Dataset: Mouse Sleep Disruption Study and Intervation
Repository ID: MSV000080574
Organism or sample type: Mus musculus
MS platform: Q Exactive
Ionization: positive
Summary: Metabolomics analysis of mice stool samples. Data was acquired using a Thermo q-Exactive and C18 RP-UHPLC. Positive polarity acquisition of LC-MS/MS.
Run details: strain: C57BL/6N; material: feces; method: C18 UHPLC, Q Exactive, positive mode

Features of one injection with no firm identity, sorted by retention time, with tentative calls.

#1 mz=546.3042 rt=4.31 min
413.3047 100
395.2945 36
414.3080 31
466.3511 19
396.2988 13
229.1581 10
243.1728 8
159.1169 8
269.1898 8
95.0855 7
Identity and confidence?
Likely formula C27H44O8S ([M+NH4]+, ion C27H48NO8S+).

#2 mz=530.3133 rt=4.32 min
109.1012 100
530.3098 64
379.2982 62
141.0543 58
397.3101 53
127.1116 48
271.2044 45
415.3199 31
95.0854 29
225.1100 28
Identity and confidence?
Low-mass fragments fit 109.1012 C8H13+, 95.0854 C7H11+. Formula: undetermined. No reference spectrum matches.

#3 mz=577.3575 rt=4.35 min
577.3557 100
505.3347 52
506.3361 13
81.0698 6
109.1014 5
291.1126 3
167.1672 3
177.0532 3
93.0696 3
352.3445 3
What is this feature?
Tentative composition C27H54NaO11+. This scan alone may not settle the call. Estimated probability 0.72.
Ranked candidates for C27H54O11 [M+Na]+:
- CCCCCCCCOCCOCCOCCOCCOCCOCCOCCOCCOCCC(=O)O, p=0.32
- none of these, p=0.68

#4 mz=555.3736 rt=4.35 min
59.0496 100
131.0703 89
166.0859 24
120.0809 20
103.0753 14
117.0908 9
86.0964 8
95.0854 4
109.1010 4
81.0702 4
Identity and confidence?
Low-mass fragments fit 86.0964 C5H12N+, 59.0496 C3H7O+. Candidate ion formulas, none certain: C28H51N4O7+ (score 0.13, explains 94%). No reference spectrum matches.

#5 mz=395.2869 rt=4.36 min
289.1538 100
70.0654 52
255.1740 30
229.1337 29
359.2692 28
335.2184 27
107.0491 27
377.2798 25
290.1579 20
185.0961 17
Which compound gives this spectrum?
Tentative composition C22H39N2O4+. This scan alone may not settle the call. Estimated probability 0.69.

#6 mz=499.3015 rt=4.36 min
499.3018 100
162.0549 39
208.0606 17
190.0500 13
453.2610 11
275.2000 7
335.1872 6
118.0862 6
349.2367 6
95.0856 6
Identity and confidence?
Losses from the precursor: C2H6O to 453.2610. Low-mass fragments fit 118.0862 C5H12NO2+, 95.0856 C7H11+. Formula: undetermined. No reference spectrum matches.

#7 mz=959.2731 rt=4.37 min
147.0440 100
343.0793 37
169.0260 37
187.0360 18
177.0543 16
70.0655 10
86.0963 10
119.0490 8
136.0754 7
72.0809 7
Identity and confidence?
Low-mass fragments fit 86.0963 C5H12N+, 72.0809 C4H10N+, 70.0655 C4H8N+. Formula: undetermined. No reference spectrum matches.

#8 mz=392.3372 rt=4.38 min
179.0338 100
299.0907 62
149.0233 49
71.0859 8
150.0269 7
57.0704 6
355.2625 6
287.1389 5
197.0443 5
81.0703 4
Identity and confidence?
Low-mass fragments fit 71.0859 C5H11+, 57.0704 C4H9+. Formula: undetermined. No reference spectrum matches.

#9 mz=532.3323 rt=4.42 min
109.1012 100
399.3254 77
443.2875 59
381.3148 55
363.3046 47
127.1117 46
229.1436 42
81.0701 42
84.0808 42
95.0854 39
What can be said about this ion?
Low-mass fragments fit 109.1012 C8H13+, 95.0854 C7H11+, 84.0808 C5H10N+, 81.0701 C6H9+. Often a marker: 84.0808 (lysine or pipecolate immonium); isomers are possible. Formula: undetermined. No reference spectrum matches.

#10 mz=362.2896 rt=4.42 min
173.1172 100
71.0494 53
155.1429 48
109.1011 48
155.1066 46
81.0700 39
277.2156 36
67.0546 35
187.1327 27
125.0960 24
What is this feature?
Main product ions: 173.1172 C9H17O3+, 155.1429 C10H19O+, 155.1066 C9H15O2+, 109.1011 C8H13+, 81.0700 C6H9+, 71.0494 C4H7O+. A weak lead: FA 19:1;O3, C19H36O5, [M+NH4]+. Estimated probability 0.64.

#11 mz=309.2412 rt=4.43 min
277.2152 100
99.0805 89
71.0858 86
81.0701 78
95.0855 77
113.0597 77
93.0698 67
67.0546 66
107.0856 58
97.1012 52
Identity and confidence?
Losses from the precursor: CH4O to 277.2152. Main product ions: 277.2152 C18H29O2+, 99.0805 C6H11O+, 81.0701 C6H9+, 71.0858 C5H11+. A weak lead: FA 18:3;O methyl ester, C19H32O3, [M+H]+. Estimated probability 0.61.

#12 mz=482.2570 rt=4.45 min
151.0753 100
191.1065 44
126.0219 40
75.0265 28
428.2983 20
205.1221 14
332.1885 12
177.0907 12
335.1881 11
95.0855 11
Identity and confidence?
Assigned ions: 191.1065 C12H15O2+, 151.0753 C9H11O2+. Likely formula C25H39NO6S ([M+H]+, ion C25H40NO6S+). Estimated probability 0.79.
Ranked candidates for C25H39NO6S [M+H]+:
- CC(=CCCC1(C)CCc2cc(O)c(C)c(C)c2O1)CCCC(C)C(=O)NCCS(=O)(=O)O (in silico), p=0.15
- none of these, p=0.85

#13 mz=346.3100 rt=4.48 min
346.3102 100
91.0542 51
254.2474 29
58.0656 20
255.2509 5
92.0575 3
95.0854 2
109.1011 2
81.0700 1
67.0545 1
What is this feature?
Peaks explained: 254.2474 C16H32NO+, 91.0542 C7H7+, 58.0656 C3H8N+. [M]+ of C23H40NO; a weak lead is CC(=O)CCCCCCCCCCCC[N+](C)(C)Cc1ccccc1 or something close to it. Class: Benzene and substituted derivatives. Estimated probability 0.61.
Ranked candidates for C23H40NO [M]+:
- CC(=O)CCCCCCCCCCCC[N+](C)(C)Cc1ccccc1, p=0.61
- none of these, p=0.39

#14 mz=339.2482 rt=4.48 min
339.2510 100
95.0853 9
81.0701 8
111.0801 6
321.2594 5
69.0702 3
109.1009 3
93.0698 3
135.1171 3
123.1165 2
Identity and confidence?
Low-mass fragments fit 135.1171 C10H15+, 123.1165 C9H15+, 109.1009 C8H13+, 95.0853 C7H11+, 93.0698 C7H9+, 81.0701 C6H9+, 69.0702 C5H9+. Formula: undetermined. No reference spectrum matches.

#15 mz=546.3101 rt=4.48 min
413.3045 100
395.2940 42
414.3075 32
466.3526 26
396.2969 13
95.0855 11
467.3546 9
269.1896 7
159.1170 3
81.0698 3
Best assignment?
Losses from the precursor: SO3 to 466.3526. Tentative composition C27H48NO8S+. This scan alone may not settle the call.

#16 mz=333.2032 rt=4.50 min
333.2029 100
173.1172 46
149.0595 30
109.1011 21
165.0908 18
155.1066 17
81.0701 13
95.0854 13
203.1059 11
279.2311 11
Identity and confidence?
Candidate ion formulas, none certain: C20H29O4+ (score 0.71, explains 95%); C18H30NaO4+ (score 0.17, explains 90%); C15H29N2O6+ (score 0.09, explains 87%). Under C20H29O4+: fragment formulas: 173.1172 C9H17O3+, 149.0595 C9H9O2+. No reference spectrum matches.

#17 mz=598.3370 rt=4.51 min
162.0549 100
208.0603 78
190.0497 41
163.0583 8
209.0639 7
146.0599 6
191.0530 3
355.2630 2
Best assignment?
Candidate ion formulas, none certain: C31H52NO8S+ (score 0.12, explains 100%). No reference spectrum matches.

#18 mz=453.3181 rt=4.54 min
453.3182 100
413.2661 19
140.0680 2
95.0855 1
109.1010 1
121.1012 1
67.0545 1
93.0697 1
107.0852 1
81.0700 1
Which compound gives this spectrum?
Ion formula C24H46NaO6+; adduct and structure open. This ion alone may not settle the call.

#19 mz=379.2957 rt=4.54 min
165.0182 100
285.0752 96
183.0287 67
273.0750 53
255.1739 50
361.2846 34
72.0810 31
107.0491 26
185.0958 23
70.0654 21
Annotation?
Losses from the precursor: H2O to 361.2846. Peaks explained: 361.2846 C22H37N2O2+, 107.0491 C7H7O+, 72.0810 C4H10N+. Likely formula C22H38N2O3 ([M+H]+, ion C22H39N2O3+). Some main peaks are unassigned, so the spectrum may be mixed.

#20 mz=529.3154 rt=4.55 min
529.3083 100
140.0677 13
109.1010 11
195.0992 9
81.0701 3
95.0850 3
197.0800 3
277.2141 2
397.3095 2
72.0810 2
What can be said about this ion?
Low-mass fragments fit 109.1010 C8H13+, 95.0850 C7H11+, 81.0701 C6H9+, 72.0810 C4H10N+. Formula: undetermined. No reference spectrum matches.

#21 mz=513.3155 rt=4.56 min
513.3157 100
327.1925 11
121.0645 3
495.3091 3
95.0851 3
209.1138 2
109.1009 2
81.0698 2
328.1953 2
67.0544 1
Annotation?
Likely formula C29H46O6 ([M+Na]+, ion C29H46NaO6+). This scan alone may not settle the call. Estimated probability 0.88.
Ranked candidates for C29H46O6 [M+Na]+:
- C=C(C)C(CC(O)C(C)(O)C1CCC2C3=CC(=O)C4CC(O)C(O)CC4(C)C3CCC21C)C(C)O, p=0.12
- none of these, p=0.88

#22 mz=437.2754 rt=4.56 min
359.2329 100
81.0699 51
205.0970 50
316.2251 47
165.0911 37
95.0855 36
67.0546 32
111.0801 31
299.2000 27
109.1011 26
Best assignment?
Low-mass fragments fit 109.1011 C8H13+, 95.0855 C7H11+, 81.0699 C6H9+, 67.0546 C5H7+. Candidate ion formulas, none certain: C22H37N4O5+ (score 0.10, explains 100%). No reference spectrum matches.

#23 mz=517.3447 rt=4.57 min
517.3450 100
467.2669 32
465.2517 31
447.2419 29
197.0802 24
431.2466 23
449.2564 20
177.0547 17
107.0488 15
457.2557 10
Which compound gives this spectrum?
Formula: undetermined. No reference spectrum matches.

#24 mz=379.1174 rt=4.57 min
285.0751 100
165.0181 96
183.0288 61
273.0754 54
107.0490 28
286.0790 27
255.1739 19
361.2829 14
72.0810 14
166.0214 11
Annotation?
Fragment formulas: 285.0751 C16H13O5+, 165.0181 C8H5O4+. [M+H]+ of C22H18O6; a weak lead is Phelligrin A, O=C1CC(c2ccc(O)cc2)Oc2cc(O)c(Cc3ccccc3O)c(O)c21 or something close to it. Estimated probability 0.50.
Ranked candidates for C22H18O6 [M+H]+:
- Phelligrin A, O=C1CC(c2ccc(O)cc2)Oc2cc(O)c(Cc3ccccc3O)c(O)c21, p=0.13
- O=C1CC(c2ccc(O)cc2)Oc2c(Cc3ccccc3O)c(O)cc(O)c21 (in silico), p=0.03
- none of these, p=0.84

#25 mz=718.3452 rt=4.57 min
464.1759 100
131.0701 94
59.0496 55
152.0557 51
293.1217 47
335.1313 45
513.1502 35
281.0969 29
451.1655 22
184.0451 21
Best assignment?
Low-mass fragments fit 59.0496 C3H7O+. Formula: undetermined. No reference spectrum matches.

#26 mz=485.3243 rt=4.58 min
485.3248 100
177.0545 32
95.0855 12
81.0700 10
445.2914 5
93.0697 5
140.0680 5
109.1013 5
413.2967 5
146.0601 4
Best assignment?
Fragment formulas: 445.2914 C25H42NaO5+, 177.0545 C10H9O3+, 95.0855 C7H11+, 81.0700 C6H9+. Likely formula C28H46O5 ([M+Na]+, ion C28H46NaO5+). Estimated probability 0.70.

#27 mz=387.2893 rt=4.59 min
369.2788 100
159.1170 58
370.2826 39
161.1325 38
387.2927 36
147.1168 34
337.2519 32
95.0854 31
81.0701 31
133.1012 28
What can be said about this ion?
Losses from the precursor: H2O to 369.2788. Peaks explained: 369.2788 C25H37O2+, 159.1170 C12H15+. [M+H-2H2O]+ of C25H42O5; probably COC(=O)CCC(C)C1CCC2C3C(O)C(O)C4CC(O)CCC4(C)C3CCC12C or a near isomer. Class: Steroids and steroid derivatives. Estimated probability 0.83.
Ranked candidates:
- COC(=O)CCC(C)C1CCC2C3C(O)C(O)C4CC(O)CCC4(C)C3CCC12C as [M+H-2H2O]+, p=0.23
- COC(=O)CCC(C)C1CCC2C3C(O)CC4(O)CC(O)CCC4(C)C3CCC12C as [M+H-2H2O]+, p=0.08
- COC(=O)CCC(C)C1CCC2C3CC(=O)C4CC(O)CCC4(C)C3CCC12C as [M+H-H2O]+, p=0.04
- none of these, p=0.65

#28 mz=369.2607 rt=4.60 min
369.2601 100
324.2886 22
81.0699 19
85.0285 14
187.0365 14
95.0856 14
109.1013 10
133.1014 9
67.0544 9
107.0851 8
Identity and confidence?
Peaks explained: 85.0285 C4H5O2+, 81.0699 C6H9+. Tentative composition C19H38NaO5+. Estimated probability 0.75.

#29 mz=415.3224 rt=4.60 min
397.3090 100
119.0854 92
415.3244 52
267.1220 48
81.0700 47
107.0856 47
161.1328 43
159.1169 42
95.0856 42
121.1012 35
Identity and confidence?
Low-mass fragments fit 161.1328 C12H17+, 159.1169 C12H15+, 121.1012 C9H13+, 119.0854 C9H11+, 107.0856 C8H11+, 95.0856 C7H11+, 81.0700 C6H9+. Formula: undetermined. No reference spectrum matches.

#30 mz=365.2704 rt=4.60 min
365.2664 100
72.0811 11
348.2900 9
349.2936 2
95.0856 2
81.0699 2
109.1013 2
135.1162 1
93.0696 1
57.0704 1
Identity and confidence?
Tentative composition C22H37O4+. This scan alone may not settle the call.
